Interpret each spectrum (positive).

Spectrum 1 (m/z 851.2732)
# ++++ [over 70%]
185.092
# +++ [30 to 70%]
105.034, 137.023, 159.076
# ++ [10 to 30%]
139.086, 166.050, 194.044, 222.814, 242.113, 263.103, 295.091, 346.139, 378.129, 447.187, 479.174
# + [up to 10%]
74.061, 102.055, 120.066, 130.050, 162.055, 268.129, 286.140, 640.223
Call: Ion formula probably C39H43N6O16+. Likely class: Peptidomimetics. Estimated probability 0.69. Observed at 239 s.
Fragment ions: 74.061: C3H8NO+ | 102.055: C4H8NO2+ | 105.034: C7H5O+ | 120.066: C4H10NO3+ | 130.050: C5H8NO3+ | 137.023: C7H5O3+ | 139.086: C7H11N2O+ | 159.076: C6H11N2O3+ | 162.055: C9H8NO2+ | 166.050: C8H8NO3+ | 185.092: C8H13N2O3+ | 194.044: C9H8NO4+ | 242.113: C10H16N3O4+ | 263.103: C13H15N2O4+ | 268.129: C12H18N3O4+ | 286.140: C12H20N3O5+
Candidates for C39H42N6O16 [M+H]+, with the chance of each: Bacillibactin F, CC1OC(=O)C(NC(=O)CNC(=O)c2cccc(O)c2O)C(C)OC(=O)C(NC(=O)CNC(=O)c2cccc(O)c2O)C(C)OC(=O)C1NC(=O)CNC(=O)c1ccccc1 (16%) | none of these (84%)

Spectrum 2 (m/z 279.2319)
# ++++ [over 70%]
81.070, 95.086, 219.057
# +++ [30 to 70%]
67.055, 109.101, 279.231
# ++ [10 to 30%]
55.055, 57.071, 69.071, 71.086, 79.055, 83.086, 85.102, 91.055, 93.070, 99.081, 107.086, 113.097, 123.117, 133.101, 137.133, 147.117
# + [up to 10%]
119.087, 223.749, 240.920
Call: Ion formula C18H31O2+; adduct and structure open. Estimated probability 1.00. Observed at 265 s.
Fragment ions: 55.055: C4H7+ | 57.071: C4H9+ | 67.055: C5H7+ | 69.071: C5H9+ | 71.086: C5H11+ | 79.055: C6H7+ | 81.070: C6H9+ | 83.086: C6H11+ | 85.102: C6H13+ | 91.055: C7H7+ | 93.070: C7H9+ | 95.086: C7H11+ | 99.081: C6H11O+ | 107.086: C8H11+ | 109.101: C8H13+ | 113.097: C7H13O+ | 119.087: C9H11+ | 123.117: C9H15+ | 133.101: C10H13+ | 137.133: C10H17+ | 147.117: C11H15+ | 279.231: C18H31O2+ precursor

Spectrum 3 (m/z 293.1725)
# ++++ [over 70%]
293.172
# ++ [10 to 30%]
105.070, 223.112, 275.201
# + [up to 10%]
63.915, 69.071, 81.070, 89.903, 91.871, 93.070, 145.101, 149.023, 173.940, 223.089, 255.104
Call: Ion formula probably C20H22NO+. What was isolated is the M+1 isotope of that ion. Observed at 219 s.

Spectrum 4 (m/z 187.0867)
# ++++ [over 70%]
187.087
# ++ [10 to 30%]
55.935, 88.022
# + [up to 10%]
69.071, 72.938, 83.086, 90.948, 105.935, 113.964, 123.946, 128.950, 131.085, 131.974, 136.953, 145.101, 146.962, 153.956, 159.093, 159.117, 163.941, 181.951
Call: Precursor loses CO to 159.093. Small ions: 131.085 C10H11+, 83.086 C6H11+. No confident formula. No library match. Observed at 166 s.

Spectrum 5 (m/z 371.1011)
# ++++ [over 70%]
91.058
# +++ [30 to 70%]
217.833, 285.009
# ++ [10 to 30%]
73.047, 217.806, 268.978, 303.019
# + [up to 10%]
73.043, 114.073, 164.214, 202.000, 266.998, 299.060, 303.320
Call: Reads as siloxane background ion. Estimated probability 0.95. Observed at 350 s.

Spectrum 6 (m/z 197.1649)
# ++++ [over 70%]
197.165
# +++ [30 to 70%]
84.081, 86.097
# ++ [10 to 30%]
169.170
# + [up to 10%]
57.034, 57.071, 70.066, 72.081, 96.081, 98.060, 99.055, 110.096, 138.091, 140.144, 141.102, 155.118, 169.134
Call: Likely formula C11H20N2O ([M+H]+, ion C11H21N2O+). Estimated probability 0.72. Observed at 165 s.
Fragment ions: 57.034: C3H5O+ | 57.071: C4H9+ | 70.066: C4H8N+ | 72.081: C4H10N+ | 84.081: C5H10N+ | 86.097: C5H12N+ | 96.081: C6H10N+ | 98.060: C5H8NO+ (C6H13N lost) | 99.055: C4H7N2O+ (C7H14 lost) | 110.096: C7H12N+ (C4H9NO lost) | 138.091: C8H12NO+ (C3H9N lost) | 140.144: C9H18N+ (C2H3NO lost) | 141.102: C7H13N2O+ (C4H8 lost) | 155.118: C8H15N2O+ (C3H6 lost) | 169.134: C9H17N2O+ (C2H4 lost) | 169.170: C10H21N2+ (CO lost) | 197.165: C11H21N2O+ precursor

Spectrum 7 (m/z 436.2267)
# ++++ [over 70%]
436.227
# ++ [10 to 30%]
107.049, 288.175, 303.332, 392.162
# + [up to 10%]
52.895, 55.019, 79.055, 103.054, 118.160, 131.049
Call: Ion formula probably C30H30NO2+. Estimated probability 0.57. Observed at 299 s.
Fragment ions: 79.055: C6H7+ | 103.054: C8H7+ | 107.049: C7H7O+ | 131.049: C9H7O+ | 288.175: C21H22N+ | 436.227: C30H30NO2+ precursor

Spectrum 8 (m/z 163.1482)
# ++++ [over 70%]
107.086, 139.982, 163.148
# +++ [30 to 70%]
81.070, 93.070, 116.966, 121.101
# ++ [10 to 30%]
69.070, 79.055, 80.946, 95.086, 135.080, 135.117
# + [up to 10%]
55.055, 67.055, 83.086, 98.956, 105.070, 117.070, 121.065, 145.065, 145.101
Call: Ion formula C12H19+; adduct and structure open. Estimated probability 0.96. Observed at 218 s.
Fragment ions: 55.055: C4H7+ | 67.055: C5H7+ (C7H12 lost) | 69.070: C5H9+ (C7H10 lost) | 79.055: C6H7+ (C6H12 lost) | 81.070: C6H9+ (C6H10 lost) | 83.086: C6H11+ (C6H8 lost) | 93.070: C7H9+ (C5H10 lost) | 95.086: C7H11+ (C5H8 lost) | 105.070: C8H9+ (C4H10 lost) | 107.086: C8H11+ (C4H8 lost) | 121.101: C9H13+ (C3H6 lost) | 135.117: C10H15+ (C2H4 lost) | 163.148: C12H19+ precursor

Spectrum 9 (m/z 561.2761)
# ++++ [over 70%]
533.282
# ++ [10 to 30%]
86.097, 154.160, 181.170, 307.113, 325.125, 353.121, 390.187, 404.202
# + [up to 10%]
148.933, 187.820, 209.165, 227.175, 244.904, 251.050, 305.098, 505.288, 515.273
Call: Precursor loses CO to 533.282. Small ions: 154.160 C10H20N+, 86.097 C5H12N+. Ranked ion formulas (unconfirmed): C24H41N4O11+ (score 0.26, explains 89%). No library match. Observed at 181 s.

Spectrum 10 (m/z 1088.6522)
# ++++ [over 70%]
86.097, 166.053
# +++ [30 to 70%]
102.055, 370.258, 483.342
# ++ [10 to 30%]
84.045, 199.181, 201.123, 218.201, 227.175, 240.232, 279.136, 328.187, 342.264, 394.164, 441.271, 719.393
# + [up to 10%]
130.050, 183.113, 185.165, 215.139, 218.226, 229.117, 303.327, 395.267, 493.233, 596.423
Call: Ion formula probably C52H99NO20P+. Another ion of the same compound would help confirm this. Estimated probability 0.61. Observed at 346 s.
Fragment ions: 84.045: C4H6NO+ | 86.097: C5H12N+ | 102.055: C4H8NO2+ | 130.050: C5H8NO3+ | 240.232: C15H30NO+ | 279.136: C12H24O5P+ | 328.187: C17H28O6+• | 342.264: C19H36NO4+ | 370.258: C20H36NO5+

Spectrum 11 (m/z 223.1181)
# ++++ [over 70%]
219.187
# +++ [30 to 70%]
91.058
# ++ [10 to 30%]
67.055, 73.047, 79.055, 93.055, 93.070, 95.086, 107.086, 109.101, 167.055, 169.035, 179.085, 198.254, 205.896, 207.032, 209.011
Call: Precursor loses C4H8 to 167.055. Small ions: 93.055 C3H9O3+. No confident formula. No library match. Observed at 270 s.

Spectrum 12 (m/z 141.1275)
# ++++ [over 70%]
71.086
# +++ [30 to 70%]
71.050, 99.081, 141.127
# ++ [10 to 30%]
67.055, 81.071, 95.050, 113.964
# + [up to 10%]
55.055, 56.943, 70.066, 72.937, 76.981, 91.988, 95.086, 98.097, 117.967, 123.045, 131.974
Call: Likely formula C9H16O ([M+H]+, ion C9H17O+). Estimated probability 0.73. Observed at 197 s.
Fragment ions: 55.055: C4H7+ (C5H10O lost) | 67.055: C5H7+ (C4H10O lost) | 71.050: C4H7O+ (C5H10 lost) | 71.086: C5H11+ (C4H6O lost) | 81.071: C6H9+ (C3H8O lost) | 95.086: C7H11+ (C2H6O lost) | 99.081: C6H11O+ (C3H6 lost) | 141.127: C9H17O+ precursor
Candidates for C9H16O [M+H]+, with the chance of each: 1-Nonen-4-one, C=CCC(=O)CCCCC (12%) | none of these (88%)

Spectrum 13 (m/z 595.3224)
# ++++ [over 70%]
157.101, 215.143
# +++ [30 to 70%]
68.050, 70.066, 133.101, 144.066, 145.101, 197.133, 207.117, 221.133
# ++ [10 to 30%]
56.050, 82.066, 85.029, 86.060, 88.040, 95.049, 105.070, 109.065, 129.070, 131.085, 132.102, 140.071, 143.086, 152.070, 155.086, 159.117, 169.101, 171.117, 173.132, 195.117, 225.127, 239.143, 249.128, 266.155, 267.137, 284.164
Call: Small ions: 173.132 C13H17+, 171.117 C13H15+, 169.101 C13H13+, 159.117 C12H15+, 157.101 C12H13+, 155.086 C12H11+, 145.101 C11H13+, 144.066 C6H10NO3+, 143.086 C11H11+, 133.101 C10H13+, 131.085 C10H11+, 129.070 C10H9+, 105.070 C8H9+, 95.049 C6H7O+, 88.040 C3H6NO2+, 86.060 C4H8NO+, 85.029 C4H5O2+, 82.066 C5H8N+, 70.066 C4H8N+, 68.050 C4H6N+, 56.050 C3H6N+. Ranked ion formulas (unconfirmed): C30H47N2O10+ (score 0.28, explains 100%). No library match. Observed at 182 s.

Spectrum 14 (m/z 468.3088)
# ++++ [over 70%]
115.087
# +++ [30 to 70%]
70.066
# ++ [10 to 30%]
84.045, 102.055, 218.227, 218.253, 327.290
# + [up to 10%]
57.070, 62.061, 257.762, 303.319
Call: Ion formula C22H47NO7P+; adduct and structure open. This scan alone may not settle the call. Observed at 338 s.

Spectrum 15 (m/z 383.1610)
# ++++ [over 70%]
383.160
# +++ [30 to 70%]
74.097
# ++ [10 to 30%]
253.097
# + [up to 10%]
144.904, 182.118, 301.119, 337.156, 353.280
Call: Likely formula C16H28N2O5S ([M+Na]+, ion C16H28N2NaO5S+). Another ion of the same compound would help confirm this. Estimated probability 0.87. Observed at 191 s.
Fragment ions: 74.097: C4H12N+ | 182.118: C10H16NO2+ | 301.119: C11H22N2NaO4S+ (C5H6O lost) | 337.156: C15H26N2NaO3S+ (CH2O2 lost) | 383.160: C16H28N2NaO5S+ precursor

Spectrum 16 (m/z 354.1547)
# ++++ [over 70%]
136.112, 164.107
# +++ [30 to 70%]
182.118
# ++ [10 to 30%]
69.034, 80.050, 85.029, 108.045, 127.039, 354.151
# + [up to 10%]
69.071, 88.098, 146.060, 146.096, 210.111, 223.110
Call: Ion formula probably C17H24NO7+. Estimated probability 0.67. Observed at 179 s.
Fragment ions: 69.034: C4H5O+ | 69.071: C5H9+ | 80.050: C5H6N+ | 85.029: C4H5O2+ | 108.045: C6H6NO+ | 127.039: C6H7O3+ | 136.112: C9H14N+ | 146.060: C9H8NO+ | 146.096: C10H12N+ | 164.107: C10H14NO+ | 182.118: C10H16NO2+

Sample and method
The study covers: Botrytis cinerea, Bacillus subtilis
Mass spectrometer: Q Exactive HF
Method: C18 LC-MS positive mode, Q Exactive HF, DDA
Project: Botrytis-Bacillus - Interaction
MassIVE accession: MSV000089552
